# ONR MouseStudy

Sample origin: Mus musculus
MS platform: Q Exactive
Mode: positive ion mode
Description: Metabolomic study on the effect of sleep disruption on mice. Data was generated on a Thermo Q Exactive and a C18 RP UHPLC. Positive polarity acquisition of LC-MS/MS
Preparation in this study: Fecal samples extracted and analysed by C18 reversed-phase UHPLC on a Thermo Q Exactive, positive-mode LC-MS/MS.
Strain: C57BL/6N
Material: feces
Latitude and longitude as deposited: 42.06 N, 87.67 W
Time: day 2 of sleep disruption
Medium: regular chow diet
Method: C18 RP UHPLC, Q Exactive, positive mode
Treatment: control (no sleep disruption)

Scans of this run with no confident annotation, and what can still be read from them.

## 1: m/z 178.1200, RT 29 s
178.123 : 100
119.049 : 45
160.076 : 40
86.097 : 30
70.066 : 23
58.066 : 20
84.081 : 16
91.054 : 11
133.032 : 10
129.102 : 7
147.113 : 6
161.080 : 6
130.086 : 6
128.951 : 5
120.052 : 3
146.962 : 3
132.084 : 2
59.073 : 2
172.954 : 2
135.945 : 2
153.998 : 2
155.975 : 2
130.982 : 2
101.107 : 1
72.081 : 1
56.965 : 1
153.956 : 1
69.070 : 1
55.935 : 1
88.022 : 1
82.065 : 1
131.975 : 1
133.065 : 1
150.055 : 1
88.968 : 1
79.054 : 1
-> Likely formula C11H15NO ([M+H]+, ion C11H16NO+). (p = 0.88).
Fragment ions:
m/z 178.123 precursor
m/z 119.049 C8H7O+ (loss of C3H9N)
m/z 91.054 C7H7+ (loss of C4H9NO)
m/z 86.097 C5H12N+ (loss of C6H4O)
m/z 84.081 C5H10N+ (loss of C6H6O)
m/z 70.066 C4H8N+ (loss of C7H8O)
m/z 58.066 C3H8N+ (loss of C8H8O)

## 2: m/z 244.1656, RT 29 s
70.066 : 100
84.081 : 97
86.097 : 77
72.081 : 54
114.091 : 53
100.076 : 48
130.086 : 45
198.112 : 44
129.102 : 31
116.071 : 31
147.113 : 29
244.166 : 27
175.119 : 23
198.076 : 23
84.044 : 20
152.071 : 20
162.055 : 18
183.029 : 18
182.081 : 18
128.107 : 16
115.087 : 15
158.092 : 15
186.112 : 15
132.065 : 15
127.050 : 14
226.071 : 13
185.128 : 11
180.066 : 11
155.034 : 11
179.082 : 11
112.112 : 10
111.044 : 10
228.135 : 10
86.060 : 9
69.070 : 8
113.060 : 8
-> Best ion formula, uncertain: C11H22N3O3+. (p = 0.78).
Fragment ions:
m/z 244.166 precursor
m/z 228.135 C10H18N3O3+ (loss of CH4)
m/z 198.112 C10H16NO3+ (loss of CH6N2)
m/z 186.112 C9H16NO3+ (loss of C2H6N2)
m/z 185.128 C9H17N2O2+ (loss of C2H5NO)
m/z 158.092 C6H12N3O2+ (loss of C5H10O)
m/z 152.071 C8H10NO2+ (loss of C3H12N2O)
m/z 147.113 C6H15N2O2+ (loss of C5H7NO)
m/z 132.065 C5H10NO3+ (loss of C6H12N2)
m/z 130.086 C6H12NO2+ (loss of C5H10N2O)
m/z 129.102 C6H13N2O+ (loss of C5H9NO2)
m/z 128.107 C7H14NO+ (loss of C4H8N2O2)
m/z 127.050 C5H7N2O2+ (loss of C6H15NO)
m/z 116.071 C5H10NO2+ (loss of C6H12N2O)
m/z 115.087 C5H11N2O+ (loss of C6H11NO2)
m/z 114.091 C6H12NO+ (loss of C5H10N2O2)
m/z 113.060 C6H9O2+ (loss of C5H13N3O)
m/z 112.112 C7H14N+ (loss of C4H8N2O3)
m/z 111.044 C6H7O2+ (loss of C5H15N3O)
m/z 100.076 C5H10NO+ (loss of C6H12N2O2)
m/z 86.097 C5H12N+ (loss of C6H10N2O3)
m/z 86.060 C4H8NO+ (loss of C7H14N2O2)
m/z 84.081 C5H10N+ (loss of C6H12N2O3)
m/z 84.044 C4H6NO+ (loss of C7H16N2O2)
m/z 72.081 C4H10N+ (loss of C7H12N2O3)
m/z 70.066 C4H8N+ (loss of C7H14N2O3)
m/z 69.070 C5H9+ (loss of C6H13N3O3)

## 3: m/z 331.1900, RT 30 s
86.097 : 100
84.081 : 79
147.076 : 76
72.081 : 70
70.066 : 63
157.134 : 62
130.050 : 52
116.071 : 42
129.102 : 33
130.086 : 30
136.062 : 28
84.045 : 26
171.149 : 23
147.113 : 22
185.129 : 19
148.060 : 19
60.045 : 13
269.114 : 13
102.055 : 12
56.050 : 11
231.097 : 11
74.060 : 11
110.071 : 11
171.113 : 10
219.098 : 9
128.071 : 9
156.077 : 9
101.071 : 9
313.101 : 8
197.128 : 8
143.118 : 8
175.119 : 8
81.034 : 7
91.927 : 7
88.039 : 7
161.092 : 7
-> By mass alone: 130.050 C5H8NO3+, 116.071 C5H10NO2+, 102.055 C4H8NO2+, 101.071 C4H9N2O+, 88.039 C3H6NO2+, 86.097 C5H12N+, 84.081 C5H10N+, 84.045 C4H6NO+, 74.060 C3H8NO+, 72.081 C4H10N+, 70.066 C4H8N+, 60.045 C2H6NO+, 56.050 C3H6N+. Possible markers: 86.097 (leucine or isoleucine immonium), 84.081 (lysine or pipecolate immonium), 84.045 (glutamate or glutamine fragment). No confident formula. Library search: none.

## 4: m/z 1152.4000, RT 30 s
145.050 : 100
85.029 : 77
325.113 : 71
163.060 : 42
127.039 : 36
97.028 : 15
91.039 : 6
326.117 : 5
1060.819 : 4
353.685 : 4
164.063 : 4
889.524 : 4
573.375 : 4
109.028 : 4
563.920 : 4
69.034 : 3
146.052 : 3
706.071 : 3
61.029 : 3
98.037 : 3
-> By mass alone: 91.039 C3H7O3+, 85.029 C4H5O2+. No confident formula. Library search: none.

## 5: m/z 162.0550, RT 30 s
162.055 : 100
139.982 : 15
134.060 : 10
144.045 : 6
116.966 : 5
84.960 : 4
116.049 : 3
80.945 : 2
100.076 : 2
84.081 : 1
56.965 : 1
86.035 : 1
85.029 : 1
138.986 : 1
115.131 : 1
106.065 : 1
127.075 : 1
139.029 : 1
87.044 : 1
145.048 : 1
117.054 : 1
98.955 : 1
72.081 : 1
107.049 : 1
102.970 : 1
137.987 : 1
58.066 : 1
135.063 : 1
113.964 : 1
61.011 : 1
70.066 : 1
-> Likely formula C9H7NO2 ([M+H]+, ion C9H8NO2+).

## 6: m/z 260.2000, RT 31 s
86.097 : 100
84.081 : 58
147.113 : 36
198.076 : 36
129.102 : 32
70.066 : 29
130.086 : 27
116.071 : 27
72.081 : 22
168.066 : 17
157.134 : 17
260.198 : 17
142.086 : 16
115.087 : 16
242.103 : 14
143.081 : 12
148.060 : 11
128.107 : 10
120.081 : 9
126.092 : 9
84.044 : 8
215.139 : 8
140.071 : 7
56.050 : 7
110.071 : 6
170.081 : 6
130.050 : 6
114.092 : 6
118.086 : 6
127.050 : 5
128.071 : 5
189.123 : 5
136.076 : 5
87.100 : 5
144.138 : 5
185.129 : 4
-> By mass alone: 120.081 C8H10N+, 86.097 C5H12N+, 84.081 C5H10N+, 84.044 C4H6NO+, 72.081 C4H10N+, 70.066 C4H8N+, 56.050 C3H6N+. Possible markers: 86.097 (leucine or isoleucine immonium), 84.081 (lysine or pipecolate immonium), 70.066 (proline immonium). No confident formula. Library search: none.

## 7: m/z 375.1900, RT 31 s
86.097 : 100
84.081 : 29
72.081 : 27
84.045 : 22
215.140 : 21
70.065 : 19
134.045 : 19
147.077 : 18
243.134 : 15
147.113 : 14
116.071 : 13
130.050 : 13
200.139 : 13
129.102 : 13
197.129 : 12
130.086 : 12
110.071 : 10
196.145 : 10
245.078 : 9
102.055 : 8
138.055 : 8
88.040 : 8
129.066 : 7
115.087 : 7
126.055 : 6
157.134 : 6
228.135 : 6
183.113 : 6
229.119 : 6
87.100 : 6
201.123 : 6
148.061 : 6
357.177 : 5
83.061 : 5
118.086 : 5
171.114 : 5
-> Likely formula C15H26N4O7 ([M+H]+, ion C15H27N4O7+). (p = 0.82).
Fragment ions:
m/z 357.177 C15H25N4O6+ (loss of H2O)
m/z 245.078 C9H13N2O6+ (loss of C6H14N2O)
m/z 243.134 C11H19N2O4+ (loss of C4H8N2O3)
m/z 229.119 C10H17N2O4+ (loss of C5H10N2O3)
m/z 228.135 C10H18N3O3+ (loss of C5H9NO4)
m/z 215.140 C10H19N2O3+ (loss of C5H8N2O4)
m/z 201.123 C9H17N2O3+ (loss of C6H10N2O4)
m/z 200.139 C9H18N3O2+ (loss of C6H9NO5)
m/z 197.129 C10H17N2O2+ (loss of C5H10N2O5)
m/z 196.145 C10H18N3O+ (loss of C5H9NO6)
m/z 183.113 C9H15N2O2+ (loss of C6H12N2O5)
m/z 171.114 C8H15N2O2+
m/z 157.134 C8H17N2O+
m/z 148.061 C5H10NO4+
m/z 147.113 C6H15N2O2+
m/z 147.077 C5H11N2O3+
m/z 138.055 C7H8NO2+
m/z 134.045 C4H8NO4+
m/z 130.086 C6H12NO2+
m/z 130.050 C5H8NO3+
m/z 129.102 C6H13N2O+
m/z 129.066 C5H9N2O2+
m/z 126.055 C6H8NO2+
m/z 118.086 C5H12NO2+
m/z 116.071 C5H10NO2+
m/z 115.087 C5H11N2O+
m/z 110.071 C5H8N3+
m/z 102.055 C4H8NO2+
m/z 88.040 C3H6NO2+
m/z 86.097 C5H12N+
m/z 84.081 C5H10N+
m/z 84.045 C4H6NO+
m/z 83.061 C4H7N2+
m/z 72.081 C4H10N+
m/z 70.065 C4H8N+

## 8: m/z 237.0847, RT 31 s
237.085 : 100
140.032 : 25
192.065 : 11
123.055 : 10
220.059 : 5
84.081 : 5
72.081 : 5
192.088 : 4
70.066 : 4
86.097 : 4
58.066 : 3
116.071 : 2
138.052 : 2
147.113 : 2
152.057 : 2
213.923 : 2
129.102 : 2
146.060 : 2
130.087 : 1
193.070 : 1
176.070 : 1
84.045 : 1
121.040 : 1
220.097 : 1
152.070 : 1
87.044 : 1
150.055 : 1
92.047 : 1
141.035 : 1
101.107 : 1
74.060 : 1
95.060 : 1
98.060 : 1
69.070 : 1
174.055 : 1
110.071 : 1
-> Best ion formula, uncertain: C9H14N2NaO4+. (p = 0.74).
Fragment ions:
m/z 237.085 precursor
m/z 220.059 C9H11NNaO4+ (loss of NH3)
m/z 152.070 C8H10NO2+ (loss of CH4NNaO2)
m/z 150.055 C8H8NO2+ (loss of CH6NNaO2)
m/z 146.060 C9H8NO+ (loss of H6NNaO3)
m/z 140.032 C4H7NNaO3+ (loss of C5H7NO)
m/z 138.052 C5H9NNaO2+ (loss of C4H5NO2)
m/z 130.087 C6H12NO2+ (loss of C3H2NNaO2)
m/z 129.102 C6H13N2O+ (loss of C3HNaO3)
m/z 123.055 C6H7N2O+ (loss of C3H7NaO3)
m/z 121.040 C6H5N2O+ (loss of C3H9NaO3)
m/z 116.071 C5H10NO2+ (loss of C4H4NNaO2)
m/z 87.044 C4H7O2+ (loss of C5H7N2NaO2)
m/z 86.097 C5H12N+ (loss of C4H2NNaO4)
m/z 84.081 C5H10N+ (loss of C4H4NNaO4)
m/z 84.045 C4H6NO+ (loss of C5H8NNaO3)
m/z 72.081 C4H10N+ (loss of C5H4NNaO4)
m/z 70.066 C4H8N+ (loss of C5H6NNaO4)
m/z 58.066 C3H8N+ (loss of C6H6NNaO4)

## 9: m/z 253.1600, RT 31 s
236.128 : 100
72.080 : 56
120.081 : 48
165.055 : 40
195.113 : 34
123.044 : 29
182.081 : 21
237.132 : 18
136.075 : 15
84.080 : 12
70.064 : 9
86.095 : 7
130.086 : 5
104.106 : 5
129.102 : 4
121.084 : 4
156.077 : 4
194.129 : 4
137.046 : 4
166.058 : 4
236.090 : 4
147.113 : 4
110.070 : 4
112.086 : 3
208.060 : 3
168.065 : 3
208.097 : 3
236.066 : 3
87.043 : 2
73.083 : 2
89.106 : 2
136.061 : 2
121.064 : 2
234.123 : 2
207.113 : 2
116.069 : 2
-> No confident formula. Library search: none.

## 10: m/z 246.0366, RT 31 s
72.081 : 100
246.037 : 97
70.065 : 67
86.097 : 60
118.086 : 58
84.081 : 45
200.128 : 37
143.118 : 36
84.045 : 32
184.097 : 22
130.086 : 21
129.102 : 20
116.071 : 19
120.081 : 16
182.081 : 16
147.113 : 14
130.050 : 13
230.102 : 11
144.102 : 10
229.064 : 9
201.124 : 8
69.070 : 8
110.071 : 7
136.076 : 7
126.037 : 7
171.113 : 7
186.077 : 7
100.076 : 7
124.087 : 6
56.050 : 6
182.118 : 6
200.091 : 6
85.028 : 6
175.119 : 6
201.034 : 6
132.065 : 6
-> Composition C10H9NNaO5+; not identified further. Another ion of the same compound would help confirm this. Some main peaks are unassigned, so the spectrum may be mixed.

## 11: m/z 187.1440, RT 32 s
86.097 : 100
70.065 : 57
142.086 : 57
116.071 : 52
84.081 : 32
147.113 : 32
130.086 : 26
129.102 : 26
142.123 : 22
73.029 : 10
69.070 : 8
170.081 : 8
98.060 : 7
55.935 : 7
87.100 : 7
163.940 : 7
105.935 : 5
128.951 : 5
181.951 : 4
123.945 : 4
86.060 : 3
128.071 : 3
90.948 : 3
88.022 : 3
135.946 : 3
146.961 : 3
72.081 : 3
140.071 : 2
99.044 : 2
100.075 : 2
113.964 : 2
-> Best ion formula, uncertain: C9H19N2O2+. (p = 0.69).
Fragment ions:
m/z 147.113 C6H15N2O2+ (loss of C3H4)
m/z 142.123 C8H16NO+ (loss of CH3NO)
m/z 142.086 C7H12NO2+ (loss of C2H7N)
m/z 130.086 C6H12NO2+ (loss of C3H7N)
m/z 129.102 C6H13N2O+ (loss of C3H6O)
m/z 116.071 C5H10NO2+ (loss of C4H9N)
m/z 98.060 C5H8NO+ (loss of C4H11NO)
m/z 86.097 C5H12N+ (loss of C4H7NO2)
m/z 84.081 C5H10N+ (loss of C4H9NO2)
m/z 73.029 C3H5O2+ (loss of C6H14N2)
m/z 70.065 C4H8N+ (loss of C5H11NO2)
m/z 69.070 C5H9+ (loss of C4H10N2O2)

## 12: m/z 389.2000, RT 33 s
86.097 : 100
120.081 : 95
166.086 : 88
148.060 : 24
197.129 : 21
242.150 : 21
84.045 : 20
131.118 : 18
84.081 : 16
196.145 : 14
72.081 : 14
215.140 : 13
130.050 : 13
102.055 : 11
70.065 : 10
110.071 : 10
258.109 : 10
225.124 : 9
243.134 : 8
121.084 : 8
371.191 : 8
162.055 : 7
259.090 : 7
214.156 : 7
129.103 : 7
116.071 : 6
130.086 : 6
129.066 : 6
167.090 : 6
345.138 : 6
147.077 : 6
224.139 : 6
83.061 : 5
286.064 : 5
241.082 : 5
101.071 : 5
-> [M+H]+ of C16H28N4O7; a weak lead is Leu-Glu-Gln, CC(C)CC(N)C(=O)NC(CCC(=O)O)C(=O)NC(CCC(N)=O)C(=O)O or something close to it. (p = 0.51).
Fragment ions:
m/z 371.191 C16H27N4O6+ (loss of H2O)
m/z 345.138 C13H21N4O7+ (loss of C3H8)
m/z 258.109 C10H16N3O5+ (loss of C6H13NO2)
m/z 243.134 C11H19N2O4+ (loss of C5H10N2O3)
m/z 242.150 C11H20N3O3+ (loss of C5H9NO4)
m/z 241.082 C10H13N2O5+ (loss of C6H16N2O2)
m/z 225.124 C11H17N2O3+ (loss of C5H12N2O4)
m/z 224.139 C11H18N3O2+ (loss of C5H11NO5)
m/z 215.140 C10H19N2O3+ (loss of C6H10N2O4)
m/z 214.156 C10H20N3O2+ (loss of C6H9NO5)
m/z 197.129 C10H17N2O2+ (loss of C6H12N2O5)
m/z 196.145 C10H18N3O+ (loss of C6H11NO6)
m/z 166.086 C9H12NO2+
m/z 162.055 C9H8NO2+
m/z 148.060 C5H10NO4+
m/z 147.077 C5H11N2O3+
m/z 131.118 C6H15N2O+
m/z 130.086 C6H12NO2+
m/z 130.050 C5H8NO3+
m/z 129.103 C6H13N2O+
m/z 129.066 C5H9N2O2+
m/z 120.081 C8H10N+
m/z 116.071 C5H10NO2+
m/z 110.071 C5H8N3+
m/z 102.055 C4H8NO2+
m/z 101.071 C4H9N2O+
m/z 86.097 C5H12N+
m/z 84.081 C5H10N+
m/z 84.045 C4H6NO+
m/z 83.061 C4H7N2+
m/z 72.081 C4H10N+
m/z 70.065 C4H8N+

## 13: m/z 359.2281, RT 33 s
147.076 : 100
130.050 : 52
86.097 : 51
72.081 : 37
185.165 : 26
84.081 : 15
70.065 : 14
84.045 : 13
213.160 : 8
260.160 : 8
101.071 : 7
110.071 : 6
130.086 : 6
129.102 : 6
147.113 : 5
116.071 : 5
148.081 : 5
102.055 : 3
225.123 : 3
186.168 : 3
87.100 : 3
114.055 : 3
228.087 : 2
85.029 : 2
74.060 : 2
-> Likely formula C16H30N4O5 ([M+H]+, ion C16H31N4O5+). Likely class: Polypeptides. (p = 0.98).
Fragment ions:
m/z 260.160 C11H22N3O4+ (loss of C5H9NO)
m/z 213.160 C11H21N2O2+ (loss of C5H10N2O3)
m/z 185.165 C10H21N2O+ (loss of C6H10N2O4)
m/z 147.113 C6H15N2O2+
m/z 147.076 C5H11N2O3+
m/z 130.086 C6H12NO2+
m/z 130.050 C5H8NO3+
m/z 129.102 C6H13N2O+
m/z 116.071 C5H10NO2+
m/z 110.071 C5H8N3+
m/z 101.071 C4H9N2O+
m/z 86.097 C5H12N+
m/z 84.081 C5H10N+
m/z 84.045 C4H6NO+
m/z 72.081 C4H10N+
m/z 70.065 C4H8N+
Chance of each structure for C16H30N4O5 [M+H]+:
Val-Leu-Gln, CC(C)CC(NC(=O)C(N)C(C)C)C(=O)NC(CCC(N)=O)C(=O)O 21%
Val-Ile-Gln, CCC(C)C(NC(=O)C(N)C(C)C)C(=O)NC(CCC(N)=O)C(=O)O 12%
none of these 67%

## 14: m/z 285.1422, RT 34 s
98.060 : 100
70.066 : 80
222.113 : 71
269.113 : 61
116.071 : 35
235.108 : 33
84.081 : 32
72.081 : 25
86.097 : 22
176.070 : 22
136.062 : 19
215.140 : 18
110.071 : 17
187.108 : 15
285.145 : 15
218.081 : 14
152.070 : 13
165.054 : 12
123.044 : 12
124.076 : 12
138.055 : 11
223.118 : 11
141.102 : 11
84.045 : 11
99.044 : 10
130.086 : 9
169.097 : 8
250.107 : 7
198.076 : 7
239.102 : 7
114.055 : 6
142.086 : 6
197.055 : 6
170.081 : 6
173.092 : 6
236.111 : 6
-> Best ion formula, uncertain: C13H21N2O5+. A better scan would help confirm this. (p = 0.82).
Fragment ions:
m/z 285.145 precursor
m/z 269.113 C12H17N2O5+ (loss of CH4)
m/z 250.107 C13H16NO4+ (loss of H2O + NH3)
m/z 239.102 C11H15N2O4+ (loss of C2H6O)
m/z 235.108 C12H15N2O3+ (loss of CH6O2)
m/z 222.113 C12H16NO3+ (loss of CH5NO2)
m/z 218.081 C12H12NO3+ (loss of CH9NO2)
m/z 215.140 C10H19N2O3+ (loss of C3H2O2)
m/z 198.076 C9H12NO4+ (loss of C4H9NO)
m/z 197.055 C8H9N2O4+ (loss of C5H12O)
m/z 187.108 C8H15N2O3+ (loss of C5H6O2)
m/z 176.070 C10H10NO2+ (loss of C3H11NO3)
m/z 173.092 C7H13N2O3+ (loss of C6H8O2)
m/z 170.081 C8H12NO3+ (loss of C5H9NO2)
m/z 169.097 C8H13N2O2+ (loss of C5H8O3)
m/z 165.054 C9H9O3+ (loss of C4H12N2O2)
m/z 152.070 C8H10NO2+ (loss of C5H11NO3)
m/z 142.086 C7H12NO2+ (loss of C6H9NO3)
m/z 141.102 C7H13N2O+ (loss of C6H8O4)
m/z 138.055 C7H8NO2+ (loss of C6H13NO3)
m/z 136.062 C4H10NO4+ (loss of C9H11NO)
m/z 130.086 C6H12NO2+ (loss of C7H9NO3)
m/z 124.076 C7H10NO+ (loss of C6H11NO4)
m/z 123.044 C7H7O2+ (loss of C6H14N2O3)
m/z 116.071 C5H10NO2+ (loss of C8H11NO3)
m/z 114.055 C5H8NO2+ (loss of C8H13NO3)
m/z 99.044 C5H7O2+ (loss of C8H14N2O3)
m/z 98.060 C5H8NO+ (loss of C8H13NO4)
m/z 86.097 C5H12N+ (loss of C8H9NO5)
m/z 84.081 C5H10N+
m/z 84.045 C4H6NO+
m/z 72.081 C4H10N+
m/z 70.066 C4H8N+

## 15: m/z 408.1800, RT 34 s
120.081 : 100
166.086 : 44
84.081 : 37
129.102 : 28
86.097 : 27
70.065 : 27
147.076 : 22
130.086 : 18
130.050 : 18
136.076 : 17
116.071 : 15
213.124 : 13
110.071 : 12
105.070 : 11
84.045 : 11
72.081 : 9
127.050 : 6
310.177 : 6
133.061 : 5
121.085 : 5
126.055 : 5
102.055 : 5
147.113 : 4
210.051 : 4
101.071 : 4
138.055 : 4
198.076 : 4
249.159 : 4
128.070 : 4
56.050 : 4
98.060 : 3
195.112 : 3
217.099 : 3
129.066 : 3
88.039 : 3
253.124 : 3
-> By mass alone: 130.050 C5H8NO3+, 120.081 C8H10N+, 116.071 C5H10NO2+, 105.070 C8H9+, 86.097 C5H12N+, 84.081 C5H10N+, 84.045 C4H6NO+, 72.081 C4H10N+, 70.065 C4H8N+. Possible markers: 120.081 (phenylalanine immonium), 86.097 (leucine or isoleucine immonium), 84.081 (lysine or pipecolate immonium). Candidate ion formulas, none certain: C16H30N3O7S+ (100% of fragment height). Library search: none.

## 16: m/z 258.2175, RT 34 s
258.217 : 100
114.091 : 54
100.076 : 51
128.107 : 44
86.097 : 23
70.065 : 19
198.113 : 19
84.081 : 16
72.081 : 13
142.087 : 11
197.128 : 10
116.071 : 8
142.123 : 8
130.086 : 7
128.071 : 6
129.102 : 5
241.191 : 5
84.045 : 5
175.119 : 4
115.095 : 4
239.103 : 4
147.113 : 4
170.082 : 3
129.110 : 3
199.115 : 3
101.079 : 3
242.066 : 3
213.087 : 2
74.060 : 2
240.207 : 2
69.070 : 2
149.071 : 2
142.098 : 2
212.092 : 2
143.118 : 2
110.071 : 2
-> Likely formula C13H27N3O2 ([M+H]+, ion C13H28N3O2+). (p = 0.76).
Fragment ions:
m/z 258.217 precursor
m/z 241.191 C13H25N2O2+ (loss of NH3)
m/z 147.113 C6H15N2O2+ (loss of C7H13N)
m/z 142.123 C8H16NO+ (loss of C5H12N2O)
m/z 142.087 C7H12NO2+ (loss of C6H16N2)
m/z 130.086 C6H12NO2+ (loss of C7H16N2)
m/z 129.102 C6H13N2O+ (loss of C7H15NO)
m/z 128.107 C7H14NO+ (loss of C6H14N2O)
m/z 128.071 C6H10NO2+ (loss of C7H18N2)
m/z 116.071 C5H10NO2+ (loss of C8H18N2)
m/z 114.091 C6H12NO+ (loss of C7H16N2O)
m/z 100.076 C5H10NO+ (loss of C8H18N2O)
m/z 86.097 C5H12N+ (loss of C8H16N2O2)
m/z 84.081 C5H10N+ (loss of C8H18N2O2)
m/z 84.045 C4H6NO+ (loss of C9H22N2O)
m/z 74.060 C3H8NO+ (loss of C10H20N2O)
m/z 72.081 C4H10N+ (loss of C9H18N2O2)
m/z 70.065 C4H8N+ (loss of C9H20N2O2)
